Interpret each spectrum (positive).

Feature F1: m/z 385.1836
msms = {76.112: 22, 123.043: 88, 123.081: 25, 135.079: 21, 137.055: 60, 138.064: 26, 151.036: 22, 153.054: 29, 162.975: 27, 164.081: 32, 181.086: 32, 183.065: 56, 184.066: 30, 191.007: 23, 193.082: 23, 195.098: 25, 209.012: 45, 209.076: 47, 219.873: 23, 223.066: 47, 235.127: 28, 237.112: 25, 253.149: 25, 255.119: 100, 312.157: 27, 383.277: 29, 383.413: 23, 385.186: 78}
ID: Reads as siloxane background ion. This scan alone may not settle the call. Eluted at 472 s.

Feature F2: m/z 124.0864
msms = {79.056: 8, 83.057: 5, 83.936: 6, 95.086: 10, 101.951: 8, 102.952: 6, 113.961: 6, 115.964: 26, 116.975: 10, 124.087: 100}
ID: Ion formula probably C6H10N3+. This scan alone may not settle the call. Eluted at 441 s.

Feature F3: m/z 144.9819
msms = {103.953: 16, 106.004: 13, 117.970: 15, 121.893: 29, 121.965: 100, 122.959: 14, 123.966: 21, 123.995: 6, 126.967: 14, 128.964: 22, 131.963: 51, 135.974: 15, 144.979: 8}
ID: Reads as inorganic or metal-containing ion. Eluted at 454 s.

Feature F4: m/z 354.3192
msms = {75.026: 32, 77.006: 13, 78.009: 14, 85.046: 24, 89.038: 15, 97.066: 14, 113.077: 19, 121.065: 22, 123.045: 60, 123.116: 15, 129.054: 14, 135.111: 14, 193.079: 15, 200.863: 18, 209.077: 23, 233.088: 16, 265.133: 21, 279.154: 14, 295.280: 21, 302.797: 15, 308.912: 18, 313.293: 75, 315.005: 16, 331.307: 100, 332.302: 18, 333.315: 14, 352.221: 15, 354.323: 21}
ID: Fragments with one fitting formula: 123.045 C7H7O2+, 89.038 C7H5+. Eluted at 468 s.

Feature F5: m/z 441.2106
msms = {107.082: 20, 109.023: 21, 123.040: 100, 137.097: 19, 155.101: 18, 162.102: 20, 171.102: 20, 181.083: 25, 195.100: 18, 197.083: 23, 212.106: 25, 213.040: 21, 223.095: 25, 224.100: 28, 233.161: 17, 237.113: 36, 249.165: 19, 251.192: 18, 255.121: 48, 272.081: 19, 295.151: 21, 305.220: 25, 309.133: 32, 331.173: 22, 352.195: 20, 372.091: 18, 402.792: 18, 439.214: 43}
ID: Precursor loses C6H10O4 to 295.151. Fragments with one fitting formula: 137.097 C9H13O+. Eluted at 455 s.

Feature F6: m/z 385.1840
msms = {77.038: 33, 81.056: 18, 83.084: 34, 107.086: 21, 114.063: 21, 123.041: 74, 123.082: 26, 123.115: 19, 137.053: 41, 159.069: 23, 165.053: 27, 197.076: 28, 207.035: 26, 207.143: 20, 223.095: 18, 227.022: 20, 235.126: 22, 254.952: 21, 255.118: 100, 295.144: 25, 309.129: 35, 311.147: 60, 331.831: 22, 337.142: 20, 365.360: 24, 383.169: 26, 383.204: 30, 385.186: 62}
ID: Reads as siloxane background ion. This scan alone may not settle the call. Eluted at 472 s.

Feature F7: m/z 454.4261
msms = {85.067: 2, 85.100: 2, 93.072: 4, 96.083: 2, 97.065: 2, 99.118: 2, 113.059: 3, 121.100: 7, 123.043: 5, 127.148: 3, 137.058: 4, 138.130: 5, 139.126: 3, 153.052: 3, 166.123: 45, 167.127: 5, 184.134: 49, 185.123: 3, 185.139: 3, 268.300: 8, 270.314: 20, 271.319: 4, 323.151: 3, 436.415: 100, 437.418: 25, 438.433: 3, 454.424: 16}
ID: Tentatively 10-(octadecylamino)-10-oxodecanoic acid, CCCCCCCCCCCCCCCCCCNC(=O)CCCCCCCCC(=O)O or a related isomer (C28H55NO3, [M+H]+). Class: Fatty Acyls. Eluted at 476 s.
Assigned peaks: 166.123 C10H16NO+ | 184.134 C10H18NO2+ | 268.300 C18H38N+ | 270.314 C18H40N+ | 436.415 C28H54NO2+ (H2O lost) | 454.424 precursor
Ranked candidates for C28H55NO3 [M+H]+: 0.64 10-(octadecylamino)-10-oxodecanoic acid, CCCCCCCCCCCCCCCCCCNC(=O)CCCCCCCCC(=O)O | 0.36 none of these

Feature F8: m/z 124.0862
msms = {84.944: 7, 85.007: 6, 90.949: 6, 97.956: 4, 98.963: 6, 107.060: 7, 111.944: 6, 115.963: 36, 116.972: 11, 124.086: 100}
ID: Reads as inorganic or metal-containing ion. Eluted at 472 s.

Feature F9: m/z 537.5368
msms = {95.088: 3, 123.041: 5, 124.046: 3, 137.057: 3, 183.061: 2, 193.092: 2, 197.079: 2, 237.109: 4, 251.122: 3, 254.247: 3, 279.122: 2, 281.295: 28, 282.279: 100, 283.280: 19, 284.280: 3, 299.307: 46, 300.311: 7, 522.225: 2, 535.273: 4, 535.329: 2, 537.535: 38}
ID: Likely formula C34H68N2O2 ([M+H]+, ion C34H69N2O2+). This scan alone may not settle the call. Eluted at 489 s.
Assigned peaks: 281.295 C18H37N2+ | 282.279 C18H36NO+ | 299.307 C18H39N2O+ | 537.535 precursor
Ranked candidates for C34H68N2O2 [M+H]+: 0.16 N-[2-(hexadecanoylamino)ethyl]hexadecanamide, CCCCCCCCCCCCCCCC(=O)NCCNC(=O)CCCCCCCCCCCCCCC | 0.05 2-hexyl-N-[2-(2-hexyldecanoylamino)ethyl]decanamide, CCCCCCCCC(CCCCCC)C(=O)NCCNC(=O)C(CCCCCC)CCCCCCCC | 0.79 none of these

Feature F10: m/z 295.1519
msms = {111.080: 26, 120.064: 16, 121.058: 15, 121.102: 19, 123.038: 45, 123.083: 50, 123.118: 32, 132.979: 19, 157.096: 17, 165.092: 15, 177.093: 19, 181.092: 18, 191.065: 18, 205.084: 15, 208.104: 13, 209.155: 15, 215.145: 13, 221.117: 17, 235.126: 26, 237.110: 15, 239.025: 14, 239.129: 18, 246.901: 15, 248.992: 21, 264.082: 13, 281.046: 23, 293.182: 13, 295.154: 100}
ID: Fragments with one fitting formula: 123.118 C9H15+, 121.102 C9H13+. Eluted at 474 s.

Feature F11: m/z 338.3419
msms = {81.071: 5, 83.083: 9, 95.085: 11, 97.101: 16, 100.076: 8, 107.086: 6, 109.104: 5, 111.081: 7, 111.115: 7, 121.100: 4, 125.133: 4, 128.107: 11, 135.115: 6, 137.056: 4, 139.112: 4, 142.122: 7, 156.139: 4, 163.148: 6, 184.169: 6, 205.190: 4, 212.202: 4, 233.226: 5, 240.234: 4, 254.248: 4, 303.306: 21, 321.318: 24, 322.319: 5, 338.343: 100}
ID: The ion is C22H44NO+. Eluted at 477 s.
Assigned peaks: 81.071 C6H9+ | 95.085 C7H11+ | 97.101 C7H13+ | 100.076 C5H10NO+ | 107.086 C8H11+ | 111.081 C7H11O+ | 121.100 C9H13+ | 125.133 C9H17+ | 128.107 C7H14NO+ | 139.112 C9H15O+ | 142.122 C8H16NO+ | 156.139 C9H18NO+ | 163.148 C12H19+ | 212.202 C13H26NO+ | 254.248 C16H32NO+ (C6H12 lost) | 303.306 C22H39+ (H2O + NH3 lost) | 338.343 precursor

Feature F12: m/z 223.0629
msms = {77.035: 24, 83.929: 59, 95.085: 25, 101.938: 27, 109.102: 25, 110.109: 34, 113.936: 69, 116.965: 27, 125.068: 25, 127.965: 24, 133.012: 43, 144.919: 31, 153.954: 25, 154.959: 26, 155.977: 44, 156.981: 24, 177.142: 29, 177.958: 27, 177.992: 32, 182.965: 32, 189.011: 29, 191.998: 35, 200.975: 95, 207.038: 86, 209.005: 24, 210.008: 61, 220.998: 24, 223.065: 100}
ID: Fragments with one fitting formula: 95.085 C7H11+. Eluted at 487 s.

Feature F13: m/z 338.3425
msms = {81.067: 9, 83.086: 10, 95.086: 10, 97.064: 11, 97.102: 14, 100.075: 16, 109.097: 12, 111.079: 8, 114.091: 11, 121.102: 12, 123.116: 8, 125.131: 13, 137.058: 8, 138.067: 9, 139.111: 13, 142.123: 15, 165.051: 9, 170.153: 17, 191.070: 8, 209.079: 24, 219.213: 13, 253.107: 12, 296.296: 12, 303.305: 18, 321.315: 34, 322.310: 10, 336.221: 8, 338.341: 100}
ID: Likely the lipid FA 22:1 amide (C22H43NO, [M+H]+). Eluted at 475 s.

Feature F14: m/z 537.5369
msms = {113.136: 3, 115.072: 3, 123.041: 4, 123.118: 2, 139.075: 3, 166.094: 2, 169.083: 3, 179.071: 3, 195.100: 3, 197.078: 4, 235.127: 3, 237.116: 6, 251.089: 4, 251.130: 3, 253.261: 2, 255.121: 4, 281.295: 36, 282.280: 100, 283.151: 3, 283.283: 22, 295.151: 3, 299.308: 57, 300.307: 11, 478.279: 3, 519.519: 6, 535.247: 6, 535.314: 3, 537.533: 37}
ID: Likely formula C34H68N2O2 ([M+H]+, ion C34H69N2O2+). This scan alone may not settle the call. Eluted at 488 s.
Assigned peaks: 281.295 C18H37N2+ | 282.280 C18H36NO+ | 299.308 C18H39N2O+ | 537.533 precursor
Ranked candidates for C34H68N2O2 [M+H]+: 0.16 N-[2-(hexadecanoylamino)ethyl]hexadecanamide, CCCCCCCCCCCCCCCC(=O)NCCNC(=O)CCCCCCCCCCCCCCC | 0.05 2-hexyl-N-[2-(2-hexyldecanoylamino)ethyl]decanamide, CCCCCCCCC(CCCCCC)C(=O)NCCNC(=O)C(CCCCCC)CCCCCCCC | 0.79 none of these

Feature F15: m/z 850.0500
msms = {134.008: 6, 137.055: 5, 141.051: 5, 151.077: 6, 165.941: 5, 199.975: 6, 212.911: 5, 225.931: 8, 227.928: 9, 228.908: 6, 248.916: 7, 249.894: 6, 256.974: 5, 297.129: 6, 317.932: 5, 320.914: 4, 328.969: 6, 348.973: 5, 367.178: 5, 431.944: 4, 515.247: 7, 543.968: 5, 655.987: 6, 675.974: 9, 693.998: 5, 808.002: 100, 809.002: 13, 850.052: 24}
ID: Precursor loses C3H6 to 808.002. Fragments with one fitting formula: 151.077 C9H11O2+. Eluted at 446 s.

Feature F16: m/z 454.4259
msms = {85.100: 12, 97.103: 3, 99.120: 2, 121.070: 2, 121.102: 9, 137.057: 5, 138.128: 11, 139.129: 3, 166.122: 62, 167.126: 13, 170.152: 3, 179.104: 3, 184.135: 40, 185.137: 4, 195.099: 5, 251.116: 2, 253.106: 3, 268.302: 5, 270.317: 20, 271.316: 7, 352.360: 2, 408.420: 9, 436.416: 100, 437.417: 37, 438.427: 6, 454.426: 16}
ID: The ion is C28H56NO3+. This scan alone may not settle the call. Eluted at 477 s.
Assigned peaks: 121.102 C9H13+ | 138.128 C9H16N+ | 166.122 C10H16NO+ | 268.302 C18H38N+ | 270.317 C18H40N+ | 408.420 C27H54NO+ (CH2O2 lost) | 436.416 C28H54NO2+ (H2O lost) | 454.426 precursor

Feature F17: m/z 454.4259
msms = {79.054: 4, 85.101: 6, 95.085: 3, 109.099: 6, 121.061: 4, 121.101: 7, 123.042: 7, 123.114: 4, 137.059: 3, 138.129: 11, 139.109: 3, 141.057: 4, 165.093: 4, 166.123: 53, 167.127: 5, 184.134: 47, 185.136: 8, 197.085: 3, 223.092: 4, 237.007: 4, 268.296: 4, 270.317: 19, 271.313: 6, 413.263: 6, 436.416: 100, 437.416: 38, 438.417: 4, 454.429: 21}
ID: Tentatively 10-(octadecylamino)-10-oxodecanoic acid, CCCCCCCCCCCCCCCCCCNC(=O)CCCCCCCCC(=O)O or a related isomer (C28H55NO3, [M+H]+). Eluted at 478 s.
Assigned peaks: 79.054 C6H7+ | 85.101 C6H13+ | 121.101 C9H13+ | 138.129 C9H16N+ | 166.123 C10H16NO+ | 184.134 C10H18NO2+ | 270.317 C18H40N+ | 436.416 C28H54NO2+ (H2O lost) | 454.429 precursor
Ranked candidates for C28H55NO3 [M+H]+: 0.64 10-(octadecylamino)-10-oxodecanoic acid, CCCCCCCCCCCCCCCCCCNC(=O)CCCCCCCCC(=O)O | 0.36 none of these

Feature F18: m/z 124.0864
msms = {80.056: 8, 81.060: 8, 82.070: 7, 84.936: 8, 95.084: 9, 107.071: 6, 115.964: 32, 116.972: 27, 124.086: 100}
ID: Ion formula probably C6H10N3+. This scan alone may not settle the call. Eluted at 473 s.

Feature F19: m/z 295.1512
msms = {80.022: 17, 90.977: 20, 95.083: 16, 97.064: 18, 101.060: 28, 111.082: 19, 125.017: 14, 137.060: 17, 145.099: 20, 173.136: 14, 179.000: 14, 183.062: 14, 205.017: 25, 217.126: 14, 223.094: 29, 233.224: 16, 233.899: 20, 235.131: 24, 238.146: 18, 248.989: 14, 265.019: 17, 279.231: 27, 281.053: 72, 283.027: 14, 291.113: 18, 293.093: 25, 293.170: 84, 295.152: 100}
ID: Ion formula probably C14H24NaO5+. The call may need more than this one scan. Eluted at 443 s.

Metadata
Species: Eggerthella lenta
MS platform: maXis
Preparation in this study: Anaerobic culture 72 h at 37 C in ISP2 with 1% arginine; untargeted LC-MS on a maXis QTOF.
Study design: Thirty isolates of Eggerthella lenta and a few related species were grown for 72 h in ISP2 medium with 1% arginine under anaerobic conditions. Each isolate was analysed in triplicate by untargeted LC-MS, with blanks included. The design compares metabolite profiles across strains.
Strain: DSM15644
Setting: anaerobic, 37 C
Medium: ISP2 with 1% arginine
Method: maXis
Time: 72 h
Dataset: UCSF E lenta cultures of 30 isolates
